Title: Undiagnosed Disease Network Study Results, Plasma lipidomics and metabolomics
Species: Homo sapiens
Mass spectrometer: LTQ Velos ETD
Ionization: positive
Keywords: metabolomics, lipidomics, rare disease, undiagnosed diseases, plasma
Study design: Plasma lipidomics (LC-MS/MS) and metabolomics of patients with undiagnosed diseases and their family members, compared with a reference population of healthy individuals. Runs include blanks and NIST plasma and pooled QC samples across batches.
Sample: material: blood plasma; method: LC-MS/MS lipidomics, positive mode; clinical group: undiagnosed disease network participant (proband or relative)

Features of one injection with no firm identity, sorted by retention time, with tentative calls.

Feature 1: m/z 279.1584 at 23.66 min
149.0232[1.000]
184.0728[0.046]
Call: Likely formula C16H22O4 ([M+H]+, ion C16H23O4+). Likely class: Benzene and substituted derivatives. Confidence 0.77.
Structure candidates for C16H22O4 [M+H]+, most likely first: 0.27 Diisobutyl phthalate, CC(C)COC(=O)c1ccccc1C(=O)OCC(C)C; 0.06 Dibutyl phthalate, CCCCOC(=O)c1ccccc1C(=O)OCCCC; 0.05 Octyl hydrogen phthalate, CCCCCCCCOC(=O)c1ccccc1C(=O)O; 0.62 none of these

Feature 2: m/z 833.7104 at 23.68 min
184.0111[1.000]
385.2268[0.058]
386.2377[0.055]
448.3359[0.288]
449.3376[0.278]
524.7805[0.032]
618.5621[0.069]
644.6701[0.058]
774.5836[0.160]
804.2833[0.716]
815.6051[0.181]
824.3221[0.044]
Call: Best ion formula, uncertain: C47H98N2O7P+. A better scan would help confirm this.

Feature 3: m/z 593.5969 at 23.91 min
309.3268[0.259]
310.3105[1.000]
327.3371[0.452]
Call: [M+H]+ of C38H76N2O2; probably CCCCCCCCCCCCCCCCCC(=O)NCCNC(=O)CCCCCCCCCCCCCCCCC or a near isomer. Likely class: Fatty Acyls. Confidence 0.75.
Structure candidates for C38H76N2O2 [M+H]+, most likely first: 0.75 CCCCCCCCCCCCCCCCCC(=O)NCCNC(=O)CCCCCCCCCCCCCCCCC; 0.25 none of these

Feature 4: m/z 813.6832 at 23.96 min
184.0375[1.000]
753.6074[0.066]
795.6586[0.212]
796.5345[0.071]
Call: Likely formula C47H93N2O6P ([M+H]+, ion C47H94N2O6P+). Likely class: Sphingolipids. Confidence 0.80.

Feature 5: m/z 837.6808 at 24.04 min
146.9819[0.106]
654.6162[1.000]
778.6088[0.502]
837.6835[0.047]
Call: Peaks explained: 778.6088 C44H86NNaO6P+, 146.9819 C2H5NaO4P+. Likely the lipid SM 42:1;O2 (C47H95N2O6P, [M+Na]+). Confidence 0.83.

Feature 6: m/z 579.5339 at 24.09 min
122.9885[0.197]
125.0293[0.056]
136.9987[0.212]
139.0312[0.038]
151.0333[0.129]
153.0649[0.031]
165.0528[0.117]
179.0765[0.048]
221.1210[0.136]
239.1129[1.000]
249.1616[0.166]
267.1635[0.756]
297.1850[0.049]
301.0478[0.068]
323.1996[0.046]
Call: The ion is C37H71O4+. A better scan would help confirm this.

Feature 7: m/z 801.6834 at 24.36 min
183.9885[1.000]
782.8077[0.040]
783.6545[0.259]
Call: Best ion formula, uncertain: C46H94N2O6P+.

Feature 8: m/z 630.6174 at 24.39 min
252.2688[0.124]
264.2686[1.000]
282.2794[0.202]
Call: Main product ions: 282.2794 C18H36NO+, 264.2686 C18H34N+. Tentatively the lipid Cer 42:2;O2 (C42H81NO3, [M+H-H2O]+). Confidence 0.67.

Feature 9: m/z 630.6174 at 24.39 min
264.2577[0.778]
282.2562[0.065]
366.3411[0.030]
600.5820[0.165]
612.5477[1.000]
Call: Reads as inorganic or metal-containing ion. Confidence 0.80.

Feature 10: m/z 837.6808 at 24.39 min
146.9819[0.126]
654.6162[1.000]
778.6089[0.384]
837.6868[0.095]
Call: Main product ions: 778.6089 C44H86NNaO6P+, 146.9819 C2H5NaO4P+. Likely the lipid SM 42:1;O2 (C47H95N2O6P, [M+Na]+). Confidence 0.83.

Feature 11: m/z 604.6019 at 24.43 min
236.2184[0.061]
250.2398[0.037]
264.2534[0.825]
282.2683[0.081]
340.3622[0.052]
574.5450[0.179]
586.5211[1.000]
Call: The ion is C40H78NO2+. A better scan would help confirm this. Much of the strong signal is not assigned to this ion.

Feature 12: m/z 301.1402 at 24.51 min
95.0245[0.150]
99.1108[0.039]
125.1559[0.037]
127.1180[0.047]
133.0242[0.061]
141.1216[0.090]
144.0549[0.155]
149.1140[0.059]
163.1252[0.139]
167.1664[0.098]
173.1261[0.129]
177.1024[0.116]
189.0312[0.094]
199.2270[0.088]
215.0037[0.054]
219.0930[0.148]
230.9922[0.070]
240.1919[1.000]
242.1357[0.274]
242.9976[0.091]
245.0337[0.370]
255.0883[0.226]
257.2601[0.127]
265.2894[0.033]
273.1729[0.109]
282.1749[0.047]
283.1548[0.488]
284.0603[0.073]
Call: The ion is C16H22NaO4+. Another ion of the same compound would help confirm this.

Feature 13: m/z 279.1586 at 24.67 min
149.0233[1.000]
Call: Likely formula C16H22O4 ([M+H]+, ion C16H23O4+). Likely class: Benzene and substituted derivatives. Confidence 0.77.
Structure candidates for C16H22O4 [M+H]+, most likely first: 0.27 Dibutyl phthalate, CCCCOC(=O)c1ccccc1C(=O)OCCCC; 0.07 Diisobutyl phthalate, CC(C)COC(=O)c1ccccc1C(=O)OCC(C)C; 0.07 Octyl hydrogen phthalate, CCCCCCCCOC(=O)c1ccccc1C(=O)O; 0.59 none of these

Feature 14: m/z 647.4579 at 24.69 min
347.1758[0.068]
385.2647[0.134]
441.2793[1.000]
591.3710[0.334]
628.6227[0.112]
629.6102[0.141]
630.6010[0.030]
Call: The ion is C42H64O3P+. A better scan would help confirm this.

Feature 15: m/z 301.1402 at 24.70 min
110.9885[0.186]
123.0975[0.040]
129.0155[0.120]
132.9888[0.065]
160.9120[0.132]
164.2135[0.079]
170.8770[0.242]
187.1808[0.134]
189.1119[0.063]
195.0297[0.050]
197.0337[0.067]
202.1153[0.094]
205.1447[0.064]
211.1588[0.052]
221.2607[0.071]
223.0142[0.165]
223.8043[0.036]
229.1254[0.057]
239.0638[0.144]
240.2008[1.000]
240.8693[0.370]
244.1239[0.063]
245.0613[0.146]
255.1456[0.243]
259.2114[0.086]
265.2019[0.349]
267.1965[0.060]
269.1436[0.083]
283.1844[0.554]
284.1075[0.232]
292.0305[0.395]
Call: The ion is C16H22NaO4+. Another ion of the same compound would help confirm this.

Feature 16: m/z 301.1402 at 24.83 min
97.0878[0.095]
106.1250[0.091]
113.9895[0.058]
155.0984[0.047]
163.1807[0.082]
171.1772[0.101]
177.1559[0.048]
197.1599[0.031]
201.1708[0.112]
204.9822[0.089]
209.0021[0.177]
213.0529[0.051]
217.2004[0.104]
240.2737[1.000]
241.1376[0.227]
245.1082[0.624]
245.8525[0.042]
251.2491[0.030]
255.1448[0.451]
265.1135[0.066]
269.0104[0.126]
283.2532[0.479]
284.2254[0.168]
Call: The ion is C16H22NaO4+. Another ion of the same compound would help confirm this.
